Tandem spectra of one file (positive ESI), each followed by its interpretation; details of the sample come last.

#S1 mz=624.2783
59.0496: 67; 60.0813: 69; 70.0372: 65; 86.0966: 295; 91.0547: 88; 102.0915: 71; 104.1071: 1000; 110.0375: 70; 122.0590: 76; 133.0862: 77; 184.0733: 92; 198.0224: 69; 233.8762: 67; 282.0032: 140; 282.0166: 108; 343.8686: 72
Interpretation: Fragments with one fitting formula: 133.0862 C6H13O3+, 104.1071 C5H14NO+, 102.0915 C5H12NO+, 91.0547 C7H7+, 86.0966 C5H12N+, 60.0813 C3H10N+, 59.0496 C3H7O+. No formula scored well. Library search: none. RT = 315 s

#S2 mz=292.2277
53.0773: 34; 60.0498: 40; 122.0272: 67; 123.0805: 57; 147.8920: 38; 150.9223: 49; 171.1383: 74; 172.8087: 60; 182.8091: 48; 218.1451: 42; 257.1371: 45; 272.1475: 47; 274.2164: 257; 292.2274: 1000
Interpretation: Ion formula C18H30NO2+; adduct and structure open. RT = 201 s

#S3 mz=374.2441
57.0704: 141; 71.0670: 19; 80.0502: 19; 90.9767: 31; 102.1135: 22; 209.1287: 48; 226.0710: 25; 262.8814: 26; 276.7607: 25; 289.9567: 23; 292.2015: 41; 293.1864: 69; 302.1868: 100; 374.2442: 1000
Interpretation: Formula candidates: C21H32N3O3+ (score 0.60, explains 53%). If right, neutral C21H31N3O3, [M+H]+. Under C21H32N3O3+: peaks explained: 302.1868 C17H24N3O2+, 293.1864 C16H25N2O3+, 292.2015 C16H26N3O2+, 209.1287 C11H17N2O2+, 80.0502 C5H6N+, 57.0704 C4H9+. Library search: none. RT = 277 s

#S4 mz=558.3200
60.0813: 82 (C3H10N+); 86.0966: 209 (C5H12N+); 104.1071: 1000 (C5H14NO+); 125.0000: 75 (C2H6O4P+); 184.0735: 898 (C5H15NO4P+)
Interpretation: Tentatively the lipid LPC 20:5;O (C28H48NO8P, [M+H]+). Confidence 0.67. RT = 261 s

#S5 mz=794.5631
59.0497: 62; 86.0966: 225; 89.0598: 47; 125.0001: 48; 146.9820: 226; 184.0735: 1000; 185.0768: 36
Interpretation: Fragments with one fitting formula: 86.0966 C5H12N+, 59.0497 C3H7O+. No formula scored well. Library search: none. RT = 410 s

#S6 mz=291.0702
80.9481: 807; 82.9451: 119; 112.8958: 47; 114.8931: 41; 118.0864: 42; 159.0280: 1000 (C5H4N4NaO+); 160.0314: 42; 164.0300: 40 (C3H6N3O5+); 164.9302: 110; 171.9818: 33; 176.0658: 32; 177.0249: 95; 177.0612: 144 (C4H9N4O4+); 239.0170: 70; 257.0278: 43; 291.0703: 81 (precursor)
Interpretation: Ion formula probably C10H12N4NaO5+. Confidence 0.66. RT = 17 s.
Candidates for C10H12N4O5 [M+Na]+, with the chance of each: Inosine, O=c1nc[nH]c2c1ncn2C1OC(CO)C(O)C1O: 36%; Allopurinol riboside, OCC1OC(n2ncc3c(O)ncnc32)C(O)C1O: 3%; none of these: 61%

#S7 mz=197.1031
59.0609: 118 (C2H7N2+); 69.0451: 105 (C3H5N2+); 97.0763: 125 (C5H9N2+); 110.0715: 593 (C5H8N3+ loss of C3H5NO2); 111.0918: 133 (C6H11N2+ loss of C2H2N2O2); 112.0872: 228 (C5H10N3+ loss of C3H3NO2); 113.0823: 876 (C4H9N4+ loss of C4H4O2); 126.0663: 98 (C5H8N3O+ loss of C3H5NO); 137.0825: 660 (C6H9N4+ loss of C2H4O2); 138.1026: 141 (C7H12N3+ loss of CHNO2); 151.0981: 565 (C7H11N4+ loss of CH2O2); 153.1137: 128 (C7H13N4+ loss of CO2); 155.0929: 1000 (C6H11N4O+ loss of C2H2O); 161.0825: 112 (C8H9N4+ loss of 2 H2O); 178.1089: 115; 179.0930: 753 (C8H11N4O+ loss of H2O); 180.0961: 99; 197.1036: 250 (precursor)
Interpretation: Likely formula C8H12N4O2 ([M+H]+, ion C8H13N4O2+). Confidence 0.87. RT = 443 s

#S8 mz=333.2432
57.0704: 175 (C4H9+); 59.0497: 172 (C3H7O+); 69.0702: 131 (C5H9+); 71.0859: 111 (C5H11+); 79.0545: 52 (C6H7+); 81.0703: 52 (C6H9+); 85.1015: 229 (C6H13+); 89.0597: 199; 90.9769: 71; 107.0492: 72 (C7H7O+); 119.0857: 95 (C9H11+); 149.0600: 1000 (C9H9O2+); 150.0633: 444; 151.0967: 92; 161.0964: 142 (C11H13O+); 167.9937: 81; 184.8892: 134; 268.8745: 70
Interpretation: Likely formula C21H32O3 ([M+H]+, ion C21H33O3+). Confidence 0.72. RT = 378 s

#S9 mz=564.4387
60.0813: 49 (C3H10N+); 86.0966: 142 (C5H12N+); 104.1071: 1000 (C5H14NO+); 105.1105: 48; 125.0000: 58 (C2H6O4P+); 184.0735: 260 (C5H15NO4P+)
Interpretation: Likely formula C30H62NO6P ([M+H]+, ion C30H63NO6P+). Confidence 0.94. RT = 385 s

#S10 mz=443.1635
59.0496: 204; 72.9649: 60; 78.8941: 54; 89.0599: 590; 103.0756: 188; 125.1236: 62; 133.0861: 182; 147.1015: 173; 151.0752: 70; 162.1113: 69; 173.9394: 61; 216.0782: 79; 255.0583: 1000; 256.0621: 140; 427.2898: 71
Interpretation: Fragments with one fitting formula: 147.1015 C7H15O3+, 133.0861 C6H13O3+, 103.0756 C5H11O2+, 89.0599 C4H9O2+, 59.0496 C3H7O+. No formula scored well. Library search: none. RT = 177 s

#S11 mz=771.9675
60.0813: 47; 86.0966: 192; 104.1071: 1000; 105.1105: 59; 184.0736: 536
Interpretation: Fragments with one fitting formula: 104.1071 C5H14NO+, 86.0966 C5H12N+. No formula scored well. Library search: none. RT = 306 s

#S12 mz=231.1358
56.0500: 209 (C3H6N+); 81.0450: 193 (C4H5N2+); 110.0715: 197 (C5H8N3+); 111.0792: 182; 122.0713: 304 (C6H8N3+); 124.0870: 181 (C6H10N3+); 134.0714: 252 (C7H8N3+ loss of C4H7N3); 148.0871: 293 (C8H10N3+ loss of C3H5N3); 149.0823: 540 (C7H9N4+ loss of C4H6N2); 150.1028: 221 (C8H12N3+ loss of C3H3N3); 151.0980: 217 (C7H11N4+ loss of C4H4N2); 163.0982: 252 (C8H11N4+ loss of C3H4N2); 173.0825: 189 (C9H9N4+ loss of C2H6N2); 175.0980: 204 (C9H11N4+ loss of C2H4N2); 189.1137: 239 (C10H13N4+ loss of CH2N2); 190.1090: 481 (C9H12N5+ loss of C2H3N); 214.1086: 194 (C11H12N5+ loss of NH3); 231.1353: 1000 (precursor)
Interpretation: Ion formula probably C11H15N6+. Confidence 0.67. RT = 447 s

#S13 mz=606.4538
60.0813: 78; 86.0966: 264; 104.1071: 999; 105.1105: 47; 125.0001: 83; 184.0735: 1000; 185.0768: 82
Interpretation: Fragments with one fitting formula: 104.1071 C5H14NO+, 86.0966 C5H12N+, 60.0813 C3H10N+. No formula scored well. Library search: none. RT = 410 s

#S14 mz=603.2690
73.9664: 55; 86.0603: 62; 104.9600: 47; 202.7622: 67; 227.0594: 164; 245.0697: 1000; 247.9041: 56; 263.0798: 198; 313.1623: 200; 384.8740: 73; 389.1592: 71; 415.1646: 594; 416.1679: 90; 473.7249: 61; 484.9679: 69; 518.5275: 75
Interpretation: Fragments with one fitting formula: 86.0603 C4H8NO+. Formula candidates: C32H40N2NaO8+ (score 0.10, explains 59%). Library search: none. RT = 176 s

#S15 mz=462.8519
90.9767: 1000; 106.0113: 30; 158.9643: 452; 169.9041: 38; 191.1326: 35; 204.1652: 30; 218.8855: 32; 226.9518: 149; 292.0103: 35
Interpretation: Probably not a sample metabolite as such: salt cluster ion, C4H8O10Cl2Na6K+. Confidence 0.87. RT = 489 s

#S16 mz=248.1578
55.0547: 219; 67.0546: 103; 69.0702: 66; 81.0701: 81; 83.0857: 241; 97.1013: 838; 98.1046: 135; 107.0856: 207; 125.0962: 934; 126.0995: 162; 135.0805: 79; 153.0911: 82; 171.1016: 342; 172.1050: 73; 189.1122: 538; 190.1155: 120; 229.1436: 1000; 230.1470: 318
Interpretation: No formula scored well. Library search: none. RT = 193 s

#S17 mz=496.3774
57.0704: 39; 60.0812: 66 (C3H10N+); 62.0605: 205 (C2H8NO+); 71.0859: 78 (C5H11+); 75.0443: 80 (C3H7O2+); 85.1014: 47 (C6H13+); 86.0966: 141 (C5H12N+); 89.0599: 108; 98.9844: 80 (H4O4P+); 104.1072: 758 (C5H14NO+); 105.1103: 40; 125.0000: 53 (C2H6O4P+); 133.0858: 52; 177.1121: 38; 184.0736: 1000 (C5H15NO4P+); 185.0770: 52; 283.1739: 45; 347.8179: 35
Interpretation: Probably LPC O-17:0, C25H54NO6P, as [M+H]+. Confidence 0.74. RT = 375 s

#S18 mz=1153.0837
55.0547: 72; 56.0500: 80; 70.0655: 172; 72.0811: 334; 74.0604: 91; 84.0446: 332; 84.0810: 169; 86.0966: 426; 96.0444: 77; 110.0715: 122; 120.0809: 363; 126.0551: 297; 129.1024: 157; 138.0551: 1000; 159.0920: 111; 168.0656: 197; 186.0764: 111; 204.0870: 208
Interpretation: Fragments with one fitting formula: 168.0656 C8H10NO3+, 159.0920 C10H11N2+, 138.0551 C7H8NO2+, 129.1024 C6H13N2O+, 126.0551 C6H8NO2+, 120.0809 C8H10N+, 110.0715 C5H8N3+, 96.0444 C5H6NO+, 86.0966 C5H12N+, 84.0810 C5H10N+, 84.0446 C4H6NO+, 74.0604 C3H8NO+, 72.0811 C4H10N+, 70.0655 C4H8N+, 56.0500 C3H6N+, 55.0547 C4H7+. No formula scored well. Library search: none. RT = 242 s

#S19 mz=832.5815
57.0704: 82 (C4H9+); 59.0497: 118 (C3H7O+); 67.0547: 65 (C5H7+); 71.0733: 71; 71.0859: 62 (C5H11+); 79.0546: 47 (C6H7+); 81.0702: 56 (C6H9+); 83.0858: 42 (C6H11+); 85.1014: 34; 86.0966: 677 (C5H12N+); 89.0599: 71; 91.0544: 77 (C7H7+); 95.0857: 78 (C7H11+); 105.0701: 50 (C8H9+); 109.1016: 32; 119.0857: 47 (C9H11+); 146.9820: 1000 (C2H5NaO4P+); 184.0736: 330
Interpretation: Tentatively the lipid PC 38:4 (C46H84NO8P, [M+Na]+). Confidence 0.67. RT = 487 s

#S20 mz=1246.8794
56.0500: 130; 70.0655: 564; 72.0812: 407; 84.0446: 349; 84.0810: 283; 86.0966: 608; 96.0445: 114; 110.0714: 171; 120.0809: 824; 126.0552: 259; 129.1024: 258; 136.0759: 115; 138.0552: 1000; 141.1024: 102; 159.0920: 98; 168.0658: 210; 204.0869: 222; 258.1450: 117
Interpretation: Fragments with one fitting formula: 168.0658 C8H10NO3+, 159.0920 C10H11N2+, 141.1024 C7H13N2O+, 138.0552 C7H8NO2+, 136.0759 C8H10NO+, 129.1024 C6H13N2O+, 126.0552 C6H8NO2+, 120.0809 C8H10N+, 110.0714 C5H8N3+, 96.0445 C5H6NO+, 86.0966 C5H12N+, 84.0810 C5H10N+, 84.0446 C4H6NO+, 72.0812 C4H10N+, 70.0655 C4H8N+, 56.0500 C3H6N+. No formula scored well. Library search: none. RT = 242 s

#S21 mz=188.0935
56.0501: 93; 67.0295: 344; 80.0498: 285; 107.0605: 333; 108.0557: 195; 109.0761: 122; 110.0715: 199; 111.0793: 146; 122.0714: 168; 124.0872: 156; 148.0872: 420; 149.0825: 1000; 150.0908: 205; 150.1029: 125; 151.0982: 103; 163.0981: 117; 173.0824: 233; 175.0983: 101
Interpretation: Formula candidates: C9H10N5+ (score 0.82, explains 80%). Under C9H10N5+: fragments: 149.0825 C7H9N4+, 148.0872 C8H10N3+, 122.0714 C6H8N3+, 110.0715 C5H8N3+, 108.0557 C5H6N3+, 107.0605 C6H7N2+, 80.0498 C5H6N+, 67.0295 C3H3N2+, 56.0501 C3H6N+. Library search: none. RT = 433 s

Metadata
Organism: Mus musculus
Mass spectrometer: Q Exactive
Sample: material: serum; method: C18 positive mode DDA Q Exactive
Title: Maternal Infant Mouse Antibiotics
Keywords: antibiotics, milk
